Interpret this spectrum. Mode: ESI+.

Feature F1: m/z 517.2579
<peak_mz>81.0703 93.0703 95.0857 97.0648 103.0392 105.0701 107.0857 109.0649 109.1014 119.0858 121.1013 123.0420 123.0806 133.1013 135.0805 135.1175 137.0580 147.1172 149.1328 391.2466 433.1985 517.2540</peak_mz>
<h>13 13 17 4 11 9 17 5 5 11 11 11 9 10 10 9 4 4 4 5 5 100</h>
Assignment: Low-mass fragments fit 149.1328 C11H17+, 147.1172 C11H15+, 135.1175 C10H15+, 133.1013 C10H13+, 123.0806 C8H11O+, 121.1013 C9H13+, 119.0858 C9H11+, 109.1014 C8H13+, 107.0857 C8H11+, 105.0701 C8H9+, 103.0392 C4H7O3+, 95.0857 C7H11+, 93.0703 C7H9+, 81.0703 C6H9+. Retention time: 823 s.

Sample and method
Study organism: Solanum lycopersicum
Acquired on: Q Exactive
Study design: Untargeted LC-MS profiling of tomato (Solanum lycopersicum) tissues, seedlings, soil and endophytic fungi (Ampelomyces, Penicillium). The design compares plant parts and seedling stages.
Sample: material: soil; method: Scherzo column, positive ESI, Q Exactive; extract: methanol-water (1:1)
Project: Tomato Endophyte Positive Mode
